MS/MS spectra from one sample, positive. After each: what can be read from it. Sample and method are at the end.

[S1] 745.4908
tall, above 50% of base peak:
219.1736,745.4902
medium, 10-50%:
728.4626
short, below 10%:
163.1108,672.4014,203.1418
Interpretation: Tentatively CC(C)(C)c1cc(Cn2c(=O)n(Cc3cc(C(C)(C)C)c(O)c(C(C)(C)C)c3)c(=O)n(Cc3cc(C(C)(C)C)c(O)c(C(C)(C)C)c3)c2=O)ccc1O (C44H61N3O6, [M+NH4]+). Class: Benzene and substituted derivatives. Estimated probability 0.67. Retention 252 s.
Possible structures for C44H61N3O6 [M+NH4]+ (probability): CC(C)(C)c1cc(Cn2c(=O)n(Cc3cc(C(C)(C)C)c(O)c(C(C)(C)C)c3)c(=O)n(Cc3cc(C(C)(C)C)c(O)c(C(C)(C)C)c3)c2=O)ccc1O: 0.67 | not listed: 0.33
Peak formulas, by exact mass: 745.4902 C44H65N4O6+ precursor | 728.4626 C44H62N3O6+ loss of NH3 | 219.1736 C15H23O+ | 163.1108 C11H15O+

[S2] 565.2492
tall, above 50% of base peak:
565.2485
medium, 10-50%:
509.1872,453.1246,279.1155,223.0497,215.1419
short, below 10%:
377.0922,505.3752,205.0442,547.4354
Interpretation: Tentative composition C29H43O7P2+. Estimated probability 0.58. Retention 211 s.
Peak formulas, by exact mass: 565.2485 C29H43O7P2+ precursor | 509.1872 C25H35O7P2+ loss of C4H8 | 453.1246 C21H27O7P2+ loss of C8H16 | 377.0922 C15H23O7P2+ loss of C14H20 | 223.0497 C4H17O6P2+ | 215.1419 C15H19O+

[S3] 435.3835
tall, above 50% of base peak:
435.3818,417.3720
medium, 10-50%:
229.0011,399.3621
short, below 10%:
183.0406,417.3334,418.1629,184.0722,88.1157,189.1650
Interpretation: Tentative composition C28H51O3+. This scan alone may not settle the call. Estimated probability 0.78. Retention 239 s.
Peak formulas, by exact mass: 435.3818 C28H51O3+ precursor | 417.3720 C28H49O2+ loss of H2O | 399.3621 C28H47O+ loss of 2 H2O

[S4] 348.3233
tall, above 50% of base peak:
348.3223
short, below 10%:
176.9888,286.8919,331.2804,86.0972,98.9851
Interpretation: Tentative composition C21H43NNaO+. Another ion of the same compound would help confirm this. Retention 245 s.

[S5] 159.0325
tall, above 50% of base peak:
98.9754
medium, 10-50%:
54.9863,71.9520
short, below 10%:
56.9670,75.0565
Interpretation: Likely inorganic or metal-containing ion. Estimated probability 0.80. Retention 209 s.

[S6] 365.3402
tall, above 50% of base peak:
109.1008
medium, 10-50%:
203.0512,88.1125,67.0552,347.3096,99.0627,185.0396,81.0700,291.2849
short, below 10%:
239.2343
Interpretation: Small ions: 109.1008 C8H13+, 88.1125 C5H14N+, 81.0700 C6H9+, 67.0552 C5H7+. No confident formula. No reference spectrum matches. Retention 220 s.

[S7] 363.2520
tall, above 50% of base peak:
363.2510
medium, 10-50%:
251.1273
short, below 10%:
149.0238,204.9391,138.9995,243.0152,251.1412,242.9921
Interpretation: The ion is C20H36NaO4+. Another ion of the same compound would help confirm this. Retention 210 s.

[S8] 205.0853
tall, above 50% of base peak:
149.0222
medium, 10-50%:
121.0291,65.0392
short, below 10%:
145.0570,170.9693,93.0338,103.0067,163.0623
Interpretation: [M+H-H2O]+ of C12H14O4; probably Monobutyl phthalate, CCCCOC(=O)c1ccccc1C(=O)O or a near isomer. Class: Benzene and substituted derivatives. Estimated probability 0.81. Retention 232 s.
Possible structures for C12H14O4 [M+H-H2O]+ (probability): Monobutyl phthalate, CCCCOC(=O)c1ccccc1C(=O)O: 0.38 | not listed: 0.62
Peak formulas, by exact mass: 149.0222 C8H5O3+ loss of C4H8 | 121.0291 C7H5O2+ loss of C5H8O | 65.0392 C5H5+ loss of C7H8O3

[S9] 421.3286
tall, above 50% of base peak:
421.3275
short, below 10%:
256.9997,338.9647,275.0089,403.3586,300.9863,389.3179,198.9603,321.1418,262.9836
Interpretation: Tentative composition C24H46NaO4+. Another ion of the same compound would help confirm this. Retention 235 s.

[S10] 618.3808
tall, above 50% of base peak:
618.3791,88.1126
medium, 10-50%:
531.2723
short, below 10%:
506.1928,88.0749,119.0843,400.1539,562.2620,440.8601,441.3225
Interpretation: Small ions: 88.1126 C5H14N+, 88.0749 C4H10NO+. No confident formula. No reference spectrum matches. Retention 213 s.

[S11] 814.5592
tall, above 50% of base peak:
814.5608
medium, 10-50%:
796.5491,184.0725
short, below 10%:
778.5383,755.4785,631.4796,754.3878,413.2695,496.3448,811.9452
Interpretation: Tentative composition C44H81NO10P+. Class: Glycerophospholipids. Estimated probability 0.83. Retention 229 s.
Peak formulas, by exact mass: 814.5608 C44H81NO10P+ precursor | 796.5491 C44H79NO9P+ loss of H2O | 778.5383 C44H77NO8P+ loss of 2 H2O | 184.0725 C5H15NO4P+

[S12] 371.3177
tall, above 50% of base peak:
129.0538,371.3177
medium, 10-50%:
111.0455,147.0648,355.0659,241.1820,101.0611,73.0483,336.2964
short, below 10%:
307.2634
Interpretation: Tentative composition C22H43O4+. This scan alone may not settle the call. Estimated probability 0.87. Retention 225 s.
Peak formulas, by exact mass: 371.3177 C22H43O4+ precursor | 307.2634 C20H35O2+ loss of C2H8O2 | 147.0648 C6H11O4+ | 129.0538 C6H9O3+

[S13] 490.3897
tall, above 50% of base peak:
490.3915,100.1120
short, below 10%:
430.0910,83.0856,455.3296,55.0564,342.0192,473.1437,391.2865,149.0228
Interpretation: Tentative composition C30H52NO4+. This scan alone may not settle the call. Estimated probability 0.63. Retention 218 s.
Peak formulas, by exact mass: 490.3915 C30H52NO4+ precursor | 100.1120 C6H14N+ | 83.0856 C6H11+

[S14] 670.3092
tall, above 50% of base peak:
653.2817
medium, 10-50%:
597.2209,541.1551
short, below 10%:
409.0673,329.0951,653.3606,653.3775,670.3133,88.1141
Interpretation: Mass differences fit NH3 to 653.2817. No confident formula. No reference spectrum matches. Retention 226 s.

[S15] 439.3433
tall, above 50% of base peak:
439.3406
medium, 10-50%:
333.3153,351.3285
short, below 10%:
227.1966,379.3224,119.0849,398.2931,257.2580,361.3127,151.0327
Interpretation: Tentative composition C26H47O5+. Retention 243 s.

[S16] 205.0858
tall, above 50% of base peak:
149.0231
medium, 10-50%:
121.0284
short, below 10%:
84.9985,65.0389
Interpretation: C12H13O3+; most likely C12H12O3 as [M+H]+. No structure assigned. Estimated probability 0.72. Retention 212 s.
Possible structures for C12H14O4 [M+H-H2O]+ (probability): Monobutyl phthalate, CCCCOC(=O)c1ccccc1C(=O)O: 0.11 | not listed: 0.89
Peak formulas, by exact mass: 149.0231 C8H5O3+ loss of C4H8 | 121.0284 C7H5O2+ loss of C5H8O

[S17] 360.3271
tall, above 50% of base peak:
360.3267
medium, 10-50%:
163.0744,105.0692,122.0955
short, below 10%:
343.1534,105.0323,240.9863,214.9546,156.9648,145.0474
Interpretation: The ion is C24H42NO+. Retention 235 s.

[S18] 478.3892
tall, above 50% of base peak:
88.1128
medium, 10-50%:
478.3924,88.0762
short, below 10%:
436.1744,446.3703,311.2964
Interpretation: Tentative composition C29H52NO4+. This scan alone may not settle the call. Estimated probability 0.79. Retention 239 s.
Peak formulas, by exact mass: 478.3924 C29H52NO4+ precursor | 88.1128 C5H14N+ | 88.0762 C4H10NO+

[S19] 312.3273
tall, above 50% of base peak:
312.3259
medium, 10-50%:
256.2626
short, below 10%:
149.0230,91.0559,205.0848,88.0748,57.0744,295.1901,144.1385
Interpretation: Tentative composition C20H42NO+. Estimated probability 0.79. Retention 225 s.
Peak formulas, by exact mass: 312.3259 C20H42NO+ precursor | 256.2626 C16H34NO+ loss of C4H8 | 88.0748 C4H10NO+

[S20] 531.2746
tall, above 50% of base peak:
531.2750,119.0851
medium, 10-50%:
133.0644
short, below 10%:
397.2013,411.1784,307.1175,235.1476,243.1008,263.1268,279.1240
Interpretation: Tentative formulas, best first: C33H39O6+ (89% of fragment height); C26H44O9P+ (91% of fragment height); C25H43N2O8S+ (92% of fragment height). Assuming C33H39O6+: fragment formulas: 411.1784 C24H27O6+, 397.2013 C24H29O5+, 307.1175 C16H19O6+, 243.1008 C15H15O3+, 235.1476 C18H19+, 133.0644 C9H9O+, 119.0851 C9H11+. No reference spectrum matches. Retention 215 s.

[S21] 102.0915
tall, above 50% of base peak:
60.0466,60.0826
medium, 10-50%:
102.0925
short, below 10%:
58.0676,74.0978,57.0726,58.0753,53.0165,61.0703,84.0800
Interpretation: Tentative composition C5H12NO+. Retention 235 s.

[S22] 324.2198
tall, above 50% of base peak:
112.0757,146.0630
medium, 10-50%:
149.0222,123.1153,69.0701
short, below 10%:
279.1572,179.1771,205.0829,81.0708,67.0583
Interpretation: Small ions: 81.0708 C6H9+, 69.0701 C5H9+. Tentative formulas, best first: C15H34NO4S+ (57% of fragment height). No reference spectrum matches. Retention 209 s.

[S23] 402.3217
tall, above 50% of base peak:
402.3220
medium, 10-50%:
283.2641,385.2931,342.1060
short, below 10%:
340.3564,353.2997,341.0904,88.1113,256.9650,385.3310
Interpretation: Tentative composition C22H44NO5+. Estimated probability 0.69. Retention 238 s.
Peak formulas, by exact mass: 402.3220 C22H44NO5+ precursor | 385.2931 C22H41O5+ loss of NH3 | 283.2641 C18H35O2+ loss of C4H9NO3 | 88.1113 C5H14N+

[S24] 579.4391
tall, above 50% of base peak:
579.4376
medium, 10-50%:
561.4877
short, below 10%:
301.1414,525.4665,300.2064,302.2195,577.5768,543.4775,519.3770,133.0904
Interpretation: The ion is C36H60NaO4+. Another ion of the same compound would help confirm this. Retention 218 s.

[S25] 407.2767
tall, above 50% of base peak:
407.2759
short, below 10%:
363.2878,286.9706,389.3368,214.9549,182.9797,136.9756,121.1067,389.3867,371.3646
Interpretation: Mass differences fit CO2 to 363.2878. No confident formula. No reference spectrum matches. Retention 238 s.

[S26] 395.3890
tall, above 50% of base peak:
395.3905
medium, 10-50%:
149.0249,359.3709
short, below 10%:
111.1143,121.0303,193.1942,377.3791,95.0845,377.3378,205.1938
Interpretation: Tentative composition C26H51O2+. Retention 225 s.

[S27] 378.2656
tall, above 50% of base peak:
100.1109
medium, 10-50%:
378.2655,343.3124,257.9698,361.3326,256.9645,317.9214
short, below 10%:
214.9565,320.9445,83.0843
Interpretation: C22H36NO4+; most likely C22H35NO4 as [M+H]+. No structure assigned. Retention 225 s.

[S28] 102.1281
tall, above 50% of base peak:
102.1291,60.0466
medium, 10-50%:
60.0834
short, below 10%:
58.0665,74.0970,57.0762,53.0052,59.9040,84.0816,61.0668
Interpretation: Tentative composition C6H16N+. Retention 209 s.

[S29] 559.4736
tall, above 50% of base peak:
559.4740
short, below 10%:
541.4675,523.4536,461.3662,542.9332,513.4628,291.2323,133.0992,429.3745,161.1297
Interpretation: Tentative composition C36H63O4+. Retention 211 s.

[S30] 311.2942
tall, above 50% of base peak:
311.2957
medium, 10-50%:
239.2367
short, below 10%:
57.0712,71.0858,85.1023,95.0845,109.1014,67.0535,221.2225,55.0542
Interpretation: C20H39O2+; most likely C20H38O2 as [M+H]+. No structure assigned. This scan alone may not settle the call. Estimated probability 0.84. Retention 237 s.
Peak formulas, by exact mass: 311.2957 C20H39O2+ precursor | 239.2367 C16H31O+ loss of C4H8O | 109.1014 C8H13+ | 95.0845 C7H11+ | 71.0858 C5H11+ | 67.0535 C5H7+ | 55.0542 C4H7+

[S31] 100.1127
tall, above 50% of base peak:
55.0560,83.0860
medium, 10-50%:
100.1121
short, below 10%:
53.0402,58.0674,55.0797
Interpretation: The ion is C6H14N+. Some main peaks are unassigned, so the spectrum may be mixed. Retention 230 s.

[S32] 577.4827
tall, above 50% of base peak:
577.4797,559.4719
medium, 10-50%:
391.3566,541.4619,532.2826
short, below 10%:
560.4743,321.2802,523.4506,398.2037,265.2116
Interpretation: C36H65O5+; most likely C36H64O5 as [M+H]+. No structure assigned. Estimated probability 0.76. Retention 213 s.
Peak formulas, by exact mass: 577.4797 C36H65O5+ precursor | 559.4719 C36H63O4+ loss of H2O | 541.4619 C36H61O3+ loss of 2 H2O | 523.4506 C36H59O2+ loss of 3 H2O | 391.3566 C26H47O2+ loss of C10H18O3 | 321.2802 C21H37O2+

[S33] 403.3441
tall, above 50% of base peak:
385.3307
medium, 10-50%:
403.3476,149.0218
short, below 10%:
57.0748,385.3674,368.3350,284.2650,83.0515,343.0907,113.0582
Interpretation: C23H47O5+; most likely C23H46O5 as [M+H]+. No structure assigned. This scan alone may not settle the call. Estimated probability 0.89. Retention 210 s.
Possible structures for C23H46O5 [M+H]+ (probability): [3-hydroxy-2,2-bis(hydroxymethyl)propyl] octadecanoate, CCCCCCCCCCCCCCCCCC(=O)OCC(CO)(CO)CO: 0.13 | CC(CCC(C(=O)OCC(CO)(CO)CO)C(C)CC(C)(C)C)CC(C)(C)C: 0.03 | not listed: 0.84
Peak formulas, by exact mass: 385.3307 C23H45O4+ loss of H2O

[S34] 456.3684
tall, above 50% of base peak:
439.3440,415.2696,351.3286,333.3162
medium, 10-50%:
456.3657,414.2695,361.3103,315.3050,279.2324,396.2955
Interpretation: C26H50NO5+; most likely C26H46O5 as [M+NH4]+. No structure assigned. This scan alone may not settle the call. Estimated probability 0.88. Retention 243 s.
Possible structures for C26H46O5 [M+NH4]+ (probability): CCCCCCCCCCCCCCCCCC=C1CC(CO)(COC(C)=O)OC1=O: 0.37 | not listed: 0.63
Peak formulas, by exact mass: 456.3657 C26H50NO5+ precursor | 439.3440 C26H47O5+ loss of NH3 | 361.3103 C24H41O2+ loss of C2H9NO3 | 333.3162 C23H41O+ loss of C3H9NO4 | 315.3050 C23H39+ loss of C3H11NO5 | 279.2324 C18H31O2+ loss of C8H19NO3

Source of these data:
Preparation in this study: Serum lipid extraction.
Run details: run type: pooled QC; method: LC-QTOF positive mode
Dataset: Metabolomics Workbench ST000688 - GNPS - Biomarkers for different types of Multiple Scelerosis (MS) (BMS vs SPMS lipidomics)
